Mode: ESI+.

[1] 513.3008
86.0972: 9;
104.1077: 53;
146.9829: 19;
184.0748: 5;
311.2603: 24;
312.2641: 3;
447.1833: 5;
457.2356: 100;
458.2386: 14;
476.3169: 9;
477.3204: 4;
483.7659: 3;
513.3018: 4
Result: By mass alone: 104.1077 C5H14NO+, 86.0972 C5H12N+. RT 6.2 min.

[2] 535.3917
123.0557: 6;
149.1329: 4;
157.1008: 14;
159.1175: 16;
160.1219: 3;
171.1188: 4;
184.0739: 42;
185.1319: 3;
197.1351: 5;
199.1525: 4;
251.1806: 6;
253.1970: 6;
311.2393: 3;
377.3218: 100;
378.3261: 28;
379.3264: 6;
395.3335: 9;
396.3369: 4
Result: By mass alone: 159.1175 C12H15+, 157.1008 C12H13+, 123.0557 C6H7N2O+. RT 6.6 min.

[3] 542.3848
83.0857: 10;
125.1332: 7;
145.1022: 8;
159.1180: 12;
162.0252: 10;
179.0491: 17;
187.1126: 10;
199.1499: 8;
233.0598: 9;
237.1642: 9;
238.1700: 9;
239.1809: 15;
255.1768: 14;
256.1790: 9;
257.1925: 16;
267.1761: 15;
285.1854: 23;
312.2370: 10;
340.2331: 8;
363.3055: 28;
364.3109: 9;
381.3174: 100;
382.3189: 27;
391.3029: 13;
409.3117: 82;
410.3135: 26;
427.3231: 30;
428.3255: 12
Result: Tentative composition C33H52NO5+. Confidence 0.90. RT 6.3 min.
Assigned peaks: m/z 83.0857 C6H11+; m/z 125.1332 C9H17+; m/z 145.1022 C11H13+; m/z 159.1180 C12H15+; m/z 179.0491 C13H7O+; m/z 187.1126 C13H15O+; m/z 233.0598 C16H9O2+; m/z 237.1642 C18H21+; m/z 239.1809 C18H23+; m/z 267.1761 C19H23O+; m/z 285.1854 C19H25O2+; m/z 363.3055 C27H39+ (C6H13NO5 lost); m/z 381.3174 C27H41O+ (C6H11NO4 lost); m/z 409.3117 C28H41O2+ (C5H11NO3 lost); m/z 427.3231 C28H43O3+ (C5H9NO2 lost)

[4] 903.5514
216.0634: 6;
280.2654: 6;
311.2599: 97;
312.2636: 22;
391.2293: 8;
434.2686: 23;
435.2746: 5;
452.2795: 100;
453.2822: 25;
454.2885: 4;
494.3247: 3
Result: Tentative composition C42H85N2O14P2+. Confidence 0.82. RT 6.2 min.
Assigned peaks: m/z 216.0634 C5H15NO6P+; m/z 280.2654 C18H34NO+; m/z 311.2599 C19H35O3+

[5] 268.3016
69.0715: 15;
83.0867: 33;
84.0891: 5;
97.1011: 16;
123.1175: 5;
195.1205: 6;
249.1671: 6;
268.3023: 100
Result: By mass alone: 97.1011 C7H13+. RT 7.0 min.

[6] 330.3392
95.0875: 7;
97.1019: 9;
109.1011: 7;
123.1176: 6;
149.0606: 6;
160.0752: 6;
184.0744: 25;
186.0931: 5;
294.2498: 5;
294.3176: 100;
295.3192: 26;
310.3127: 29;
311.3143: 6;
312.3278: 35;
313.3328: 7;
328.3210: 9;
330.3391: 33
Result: Ion C20H44NO2+, likely [M+H]+ of C20H43NO2; structure open. Confidence 0.82. RT 6.9 min.
Assigned peaks: m/z 97.1019 C7H13+; m/z 109.1011 C8H13+; m/z 123.1176 C9H15+; m/z 294.3176 C20H40N+ (2 H2O lost); m/z 312.3278 C20H42NO+ (H2O lost); m/z 330.3391 precursor

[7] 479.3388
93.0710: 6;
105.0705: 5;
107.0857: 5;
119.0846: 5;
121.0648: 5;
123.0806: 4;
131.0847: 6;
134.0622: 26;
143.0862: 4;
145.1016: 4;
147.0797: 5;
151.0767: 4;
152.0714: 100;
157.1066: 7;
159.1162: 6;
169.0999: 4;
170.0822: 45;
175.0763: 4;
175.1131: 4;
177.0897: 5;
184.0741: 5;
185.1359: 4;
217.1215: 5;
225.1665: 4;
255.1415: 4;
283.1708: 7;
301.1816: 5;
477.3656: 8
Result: By mass alone: 170.0822 C8H12NO3+, 152.0714 C8H10NO2+, 93.0710 C7H9+. RT 6.5 min.

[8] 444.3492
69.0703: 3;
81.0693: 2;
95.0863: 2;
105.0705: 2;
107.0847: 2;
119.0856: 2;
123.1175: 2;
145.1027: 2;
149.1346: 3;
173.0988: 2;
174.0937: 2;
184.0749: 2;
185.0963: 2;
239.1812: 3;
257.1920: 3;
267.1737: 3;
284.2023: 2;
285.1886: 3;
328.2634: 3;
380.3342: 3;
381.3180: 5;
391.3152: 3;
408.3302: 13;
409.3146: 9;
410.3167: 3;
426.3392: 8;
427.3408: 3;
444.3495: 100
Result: Tentative composition C28H46NO3+. RT 6.8 min.

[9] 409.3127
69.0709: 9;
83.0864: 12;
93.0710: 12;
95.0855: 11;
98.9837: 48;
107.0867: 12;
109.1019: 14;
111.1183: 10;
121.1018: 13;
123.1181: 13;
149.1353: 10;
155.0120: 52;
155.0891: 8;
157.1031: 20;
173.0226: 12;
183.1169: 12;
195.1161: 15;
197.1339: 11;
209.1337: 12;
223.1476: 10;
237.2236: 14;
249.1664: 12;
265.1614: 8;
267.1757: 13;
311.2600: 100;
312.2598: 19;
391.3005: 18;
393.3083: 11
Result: Neutral losses: H2O to 391.3005. By mass alone: 121.1018 C9H13+, 109.1019 C8H13+, 95.0855 C7H11+, 93.0710 C7H9+, 83.0864 C6H11+, 69.0709 C5H9+. RT 6.6 min.

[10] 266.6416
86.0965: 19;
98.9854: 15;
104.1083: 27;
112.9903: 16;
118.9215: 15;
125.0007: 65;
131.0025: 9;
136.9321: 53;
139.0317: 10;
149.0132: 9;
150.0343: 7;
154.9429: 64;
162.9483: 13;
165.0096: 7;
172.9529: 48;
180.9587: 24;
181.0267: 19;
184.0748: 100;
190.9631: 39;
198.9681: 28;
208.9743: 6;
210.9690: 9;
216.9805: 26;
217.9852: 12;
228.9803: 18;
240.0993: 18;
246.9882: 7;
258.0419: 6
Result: Likely inorganic or metal-containing ion. A better scan would help confirm this. Confidence 0.78. RT 6.1 min.

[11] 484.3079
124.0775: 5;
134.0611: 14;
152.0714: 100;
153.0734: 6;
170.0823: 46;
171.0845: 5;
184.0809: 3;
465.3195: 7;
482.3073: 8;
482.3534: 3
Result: By mass alone: 170.0823 C8H12NO3+, 152.0714 C8H10NO2+. RT 6.5 min.

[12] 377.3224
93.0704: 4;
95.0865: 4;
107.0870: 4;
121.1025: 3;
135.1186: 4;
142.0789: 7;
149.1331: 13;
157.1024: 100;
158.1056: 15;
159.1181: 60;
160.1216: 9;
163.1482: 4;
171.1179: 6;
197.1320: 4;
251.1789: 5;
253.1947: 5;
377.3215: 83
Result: Tentative composition C28H41+. Confidence 0.75. RT 6.7 min.
Assigned peaks: m/z 95.0865 C7H11+; m/z 149.1331 C11H17+; m/z 157.1024 C12H13+; m/z 159.1181 C12H15+; m/z 171.1179 C13H15+; m/z 197.1320 C15H17+ (C13H24 lost); m/z 251.1789 C19H23+ (C9H18 lost); m/z 253.1947 C19H25+ (C9H16 lost); m/z 377.3215 precursor

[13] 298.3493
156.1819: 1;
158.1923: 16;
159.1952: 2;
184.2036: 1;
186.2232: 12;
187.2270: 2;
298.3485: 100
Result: Tentative composition C20H44N+. A better scan would help confirm this. RT 6.9 min.

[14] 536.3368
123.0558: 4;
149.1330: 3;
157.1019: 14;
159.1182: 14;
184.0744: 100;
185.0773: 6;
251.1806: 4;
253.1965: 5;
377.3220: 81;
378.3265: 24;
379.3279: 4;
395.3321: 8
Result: Likely the lipid PC 18:1 (C26H50NO8P, [M+H]+). Confidence 0.74. RT 6.6 min.
Assigned peaks: m/z 157.1019 C12H13+; m/z 159.1182 C12H15+; m/z 184.0744 C5H15NO4P+; m/z 251.1806 C19H23+; m/z 253.1965 C19H25+

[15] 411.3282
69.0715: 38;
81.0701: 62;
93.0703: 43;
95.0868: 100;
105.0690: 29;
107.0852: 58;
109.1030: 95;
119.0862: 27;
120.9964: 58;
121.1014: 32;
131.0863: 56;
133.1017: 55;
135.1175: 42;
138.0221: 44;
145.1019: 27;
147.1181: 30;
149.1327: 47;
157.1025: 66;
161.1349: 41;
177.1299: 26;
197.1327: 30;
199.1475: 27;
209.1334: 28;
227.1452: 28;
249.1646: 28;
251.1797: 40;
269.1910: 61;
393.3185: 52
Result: Tentative composition C28H43O2+. Confidence 0.67. RT 6.3 min.
Ranked candidates for C28H44O3 [M+H-H2O]+: 1alpha,25-dihydroxyvitamin D2, C=C1C(=CC=C2CCCC3(C)C2CCC3C(C)C=CC(C)C(C)(C)O)CC(O)CC1O (0.25); 1alpha,24S-Dihydroxyvitamin D2, C=C1C(=CC=C2CCCC3(C)C2CCC3C(C)C=CC(C)(O)C(C)C)CC(O)CC1O (0.04); not listed (0.71)
Assigned peaks: m/z 81.0701 C6H9+; m/z 93.0703 C7H9+; m/z 95.0868 C7H11+; m/z 107.0852 C8H11+; m/z 119.0862 C9H11+; m/z 121.1014 C9H13+; m/z 131.0863 C10H11+; m/z 133.1017 C10H13+; m/z 135.1175 C10H15+; m/z 145.1019 C11H13+; m/z 147.1181 C11H15+; m/z 149.1327 C11H17+; m/z 157.1025 C12H13+; m/z 197.1327 C15H17+; m/z 209.1334 C16H17+; m/z 251.1797 C19H23+ (C9H20O2 lost); m/z 269.1910 C19H25O+ (C9H18O lost); m/z 393.3185 C28H41O+ (H2O lost)

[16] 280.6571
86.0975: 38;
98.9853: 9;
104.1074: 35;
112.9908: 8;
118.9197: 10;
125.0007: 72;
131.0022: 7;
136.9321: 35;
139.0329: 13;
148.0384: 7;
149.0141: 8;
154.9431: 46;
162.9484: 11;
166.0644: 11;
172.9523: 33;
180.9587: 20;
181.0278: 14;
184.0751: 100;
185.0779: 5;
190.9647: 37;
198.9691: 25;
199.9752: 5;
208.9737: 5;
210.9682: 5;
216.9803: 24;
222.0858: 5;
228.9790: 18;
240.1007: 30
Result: Likely inorganic or metal-containing ion. A better scan would help confirm this. Confidence 0.60. RT 6.7 min.

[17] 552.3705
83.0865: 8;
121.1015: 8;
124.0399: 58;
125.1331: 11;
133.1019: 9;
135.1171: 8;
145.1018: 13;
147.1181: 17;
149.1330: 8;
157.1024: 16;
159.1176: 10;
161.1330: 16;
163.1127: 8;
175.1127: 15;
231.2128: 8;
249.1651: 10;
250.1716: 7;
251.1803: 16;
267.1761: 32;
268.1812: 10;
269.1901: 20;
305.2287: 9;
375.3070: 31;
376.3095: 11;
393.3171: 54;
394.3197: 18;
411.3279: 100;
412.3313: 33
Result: By mass alone: 163.1127 C11H15O+, 161.1330 C12H17+, 159.1176 C12H15+, 157.1024 C12H13+, 149.1330 C11H17+, 147.1181 C11H15+, 145.1018 C11H13+, 135.1171 C10H15+, 133.1019 C10H13+, 125.1331 C9H17+, 124.0399 C6H6NO2+, 121.1015 C9H13+, 83.0865 C6H11+. RT 6.2 min.

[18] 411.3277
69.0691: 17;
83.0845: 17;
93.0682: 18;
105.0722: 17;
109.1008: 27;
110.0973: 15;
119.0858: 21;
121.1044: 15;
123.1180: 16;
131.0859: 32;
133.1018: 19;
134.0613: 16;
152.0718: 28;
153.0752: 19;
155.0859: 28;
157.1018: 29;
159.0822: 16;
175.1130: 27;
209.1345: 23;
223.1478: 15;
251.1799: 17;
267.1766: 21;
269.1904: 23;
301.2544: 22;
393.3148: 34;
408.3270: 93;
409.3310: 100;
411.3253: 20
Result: Tentative composition C28H43O2+. A better scan would help confirm this. RT 6.8 min.

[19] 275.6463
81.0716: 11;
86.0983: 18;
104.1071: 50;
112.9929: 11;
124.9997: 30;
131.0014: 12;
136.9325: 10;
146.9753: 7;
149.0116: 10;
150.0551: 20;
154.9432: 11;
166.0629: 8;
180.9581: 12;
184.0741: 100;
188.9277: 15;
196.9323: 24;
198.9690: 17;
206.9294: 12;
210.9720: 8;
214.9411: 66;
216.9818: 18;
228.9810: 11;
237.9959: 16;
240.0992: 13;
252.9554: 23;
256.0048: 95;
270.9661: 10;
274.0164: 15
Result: Unknown. RT 6.2 min.

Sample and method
Source given for the study: food metagenome
MS platform: maXis
Preparation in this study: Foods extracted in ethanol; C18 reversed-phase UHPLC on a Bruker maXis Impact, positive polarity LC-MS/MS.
Extract: ethanol
Dose: 1x dilution
Method: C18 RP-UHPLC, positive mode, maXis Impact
Material: food
Title: FOOD Project - Plate 1
Tags: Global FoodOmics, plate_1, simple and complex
